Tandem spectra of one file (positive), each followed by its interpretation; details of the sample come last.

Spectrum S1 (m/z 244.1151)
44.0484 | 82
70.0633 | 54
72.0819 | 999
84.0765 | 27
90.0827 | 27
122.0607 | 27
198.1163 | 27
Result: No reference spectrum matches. No formula scored well. Fragments with one fitting formula: 72.0819 C4H10N+, 44.0484 C2H6N+. The spectrum may be mixed. Observed at 356 s.

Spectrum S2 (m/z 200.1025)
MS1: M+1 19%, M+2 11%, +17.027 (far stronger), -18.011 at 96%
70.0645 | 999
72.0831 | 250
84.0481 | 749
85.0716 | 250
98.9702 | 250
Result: Ion formula probably C8H14N3O3+. Some main peaks are unassigned, so the spectrum may be mixed. Observed at 356 s.

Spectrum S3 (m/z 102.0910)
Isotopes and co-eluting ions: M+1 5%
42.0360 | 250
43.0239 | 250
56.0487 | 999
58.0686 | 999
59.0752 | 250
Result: The ion is C5H12NO+. Possibly formed in the source. Some main peaks are unassigned, so the spectrum may be mixed. Observed at 340 s.

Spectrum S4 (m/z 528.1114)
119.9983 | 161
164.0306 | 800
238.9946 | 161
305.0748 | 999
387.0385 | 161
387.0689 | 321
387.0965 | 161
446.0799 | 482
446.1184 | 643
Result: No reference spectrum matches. Ranked ion formulas (unconfirmed): C17H28N3O12P2+, score 0.34. Observed at 342 s.

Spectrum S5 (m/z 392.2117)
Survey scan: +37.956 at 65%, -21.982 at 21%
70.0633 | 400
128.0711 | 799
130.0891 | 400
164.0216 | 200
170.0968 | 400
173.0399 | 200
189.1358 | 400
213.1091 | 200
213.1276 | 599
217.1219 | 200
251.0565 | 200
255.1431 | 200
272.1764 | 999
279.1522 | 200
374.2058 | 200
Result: Ion formula probably C15H30N5O7+. Another ion of the same compound would help confirm this. Estimated probability 0.69. Observed at 344 s.
Peak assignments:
  374.2058: C15H28N5O6+ loss of H2O
  213.1091: C6H17N2O6+ loss of C9H13N3O
  170.0968: C12H12N+
  128.0711: C6H10NO2+

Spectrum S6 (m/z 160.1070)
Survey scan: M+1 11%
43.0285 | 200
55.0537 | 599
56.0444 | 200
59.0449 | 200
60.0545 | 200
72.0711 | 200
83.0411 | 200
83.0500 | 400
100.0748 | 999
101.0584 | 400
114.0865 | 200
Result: C6H14N3O2+; most likely C6H13N3O2 as [M+H]+. No structure assigned. This scan alone may not settle the call. Estimated probability 0.93. Observed at 354 s.
Peak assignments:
  100.0748: C5H10NO+ loss of CH4N2O
  83.0500: C5H7O+ loss of CH7N3O
  55.0537: C4H7+ loss of C2H7N3O2
Possible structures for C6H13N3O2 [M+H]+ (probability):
  delta-guanidinovaleric acid, N=C(N)NCCCCC(=O)O, p=27%
  something else, p=73%

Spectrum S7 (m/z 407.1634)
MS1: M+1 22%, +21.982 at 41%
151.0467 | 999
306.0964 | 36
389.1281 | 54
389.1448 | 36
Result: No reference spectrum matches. Ranked ion formulas (unconfirmed): C20H27N2O5S+, score 0.23. Observed at 348 s.

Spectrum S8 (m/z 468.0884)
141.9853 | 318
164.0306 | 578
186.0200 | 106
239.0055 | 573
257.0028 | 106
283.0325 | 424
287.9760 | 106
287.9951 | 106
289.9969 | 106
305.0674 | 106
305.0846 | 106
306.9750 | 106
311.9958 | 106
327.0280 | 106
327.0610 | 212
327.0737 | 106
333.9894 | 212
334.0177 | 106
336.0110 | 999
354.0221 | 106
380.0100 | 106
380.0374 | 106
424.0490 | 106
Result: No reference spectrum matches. Ranked ion formulas (unconfirmed): C19H22N3O7S2+, score 0.22. Observed at 342 s.

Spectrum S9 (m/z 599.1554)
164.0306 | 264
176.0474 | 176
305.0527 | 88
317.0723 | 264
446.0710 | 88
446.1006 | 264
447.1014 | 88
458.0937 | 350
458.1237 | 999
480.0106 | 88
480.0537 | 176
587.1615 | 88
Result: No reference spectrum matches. Ranked ion formulas (unconfirmed): C26H31O16+, score 0.21. Observed at 342 s.

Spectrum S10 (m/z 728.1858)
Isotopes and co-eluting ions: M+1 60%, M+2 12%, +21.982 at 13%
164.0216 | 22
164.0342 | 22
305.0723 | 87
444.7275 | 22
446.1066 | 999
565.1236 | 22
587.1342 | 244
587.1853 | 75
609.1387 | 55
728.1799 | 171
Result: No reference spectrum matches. Ranked ion formulas (unconfirmed): C31H40NO15P2+, score 0.32. Observed at 342 s.

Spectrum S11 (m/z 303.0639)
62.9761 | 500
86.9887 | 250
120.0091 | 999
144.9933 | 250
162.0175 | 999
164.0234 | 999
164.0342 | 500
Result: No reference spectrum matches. Ranked ion formulas (unconfirmed): C11H15N2O6S+, score 0.45. Observed at 342 s.

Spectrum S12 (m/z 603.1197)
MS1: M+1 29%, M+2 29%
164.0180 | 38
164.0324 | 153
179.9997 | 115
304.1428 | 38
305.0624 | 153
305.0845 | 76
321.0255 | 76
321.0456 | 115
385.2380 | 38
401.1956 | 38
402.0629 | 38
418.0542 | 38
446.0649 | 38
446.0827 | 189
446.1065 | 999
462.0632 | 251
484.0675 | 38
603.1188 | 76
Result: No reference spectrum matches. Ranked ion formulas (unconfirmed): C28H24N2NaO12+, score 0.15. Observed at 343 s.

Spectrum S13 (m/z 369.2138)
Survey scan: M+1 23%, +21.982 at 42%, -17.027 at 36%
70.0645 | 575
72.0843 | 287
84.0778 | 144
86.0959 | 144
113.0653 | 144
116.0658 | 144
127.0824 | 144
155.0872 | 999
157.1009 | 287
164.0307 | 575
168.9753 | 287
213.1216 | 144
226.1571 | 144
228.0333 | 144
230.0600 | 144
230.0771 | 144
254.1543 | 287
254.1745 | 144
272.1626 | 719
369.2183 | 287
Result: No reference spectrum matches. No formula scored well. Fragments with one fitting formula: 157.1009 C12H13+, 86.0959 C5H12N+, 70.0645 C4H8N+. Observed at 357 s.

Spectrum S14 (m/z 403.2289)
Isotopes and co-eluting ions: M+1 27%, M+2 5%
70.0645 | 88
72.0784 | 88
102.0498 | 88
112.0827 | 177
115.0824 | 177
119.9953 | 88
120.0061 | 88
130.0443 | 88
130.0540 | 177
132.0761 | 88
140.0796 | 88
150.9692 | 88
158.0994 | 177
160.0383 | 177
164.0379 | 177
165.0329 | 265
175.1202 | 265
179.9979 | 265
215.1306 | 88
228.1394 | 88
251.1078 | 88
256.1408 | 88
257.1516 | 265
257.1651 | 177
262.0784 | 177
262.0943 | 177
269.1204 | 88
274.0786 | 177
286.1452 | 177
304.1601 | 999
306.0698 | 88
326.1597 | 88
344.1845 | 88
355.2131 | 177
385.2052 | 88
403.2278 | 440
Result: Ion formula probably C16H31N6O6+. This spectrum alone may not be enough to confirm it. Estimated probability 0.79. Observed at 356 s.
Peak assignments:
  403.2278: precursor
  304.1601: C11H22N5O5+ loss of C5H9NO
  274.0786: C8H12N5O6+ loss of C8H19N
  269.1204: C6H17N6O6+ loss of C10H14
  262.0784: C7H12N5O6+ loss of C9H19N
  256.1408: C10H18N5O3+ loss of C6H13NO3
  251.1078: C6H15N6O5+ loss of C10H16O
  160.0383: C9H6NO2+
  132.0761: C4H10N3O2+
  70.0645: C4H8N+

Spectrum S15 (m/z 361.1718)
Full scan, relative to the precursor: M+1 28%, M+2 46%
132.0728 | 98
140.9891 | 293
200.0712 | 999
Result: Ion formula probably C14H30KN2O6+. Another ion of the same compound would help confirm this. Some main peaks are unassigned, so the spectrum may be mixed. Observed at 342 s.

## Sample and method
Organism: Homo sapiens
MS platform: ABI Sciex 6600 TripleTOF
Run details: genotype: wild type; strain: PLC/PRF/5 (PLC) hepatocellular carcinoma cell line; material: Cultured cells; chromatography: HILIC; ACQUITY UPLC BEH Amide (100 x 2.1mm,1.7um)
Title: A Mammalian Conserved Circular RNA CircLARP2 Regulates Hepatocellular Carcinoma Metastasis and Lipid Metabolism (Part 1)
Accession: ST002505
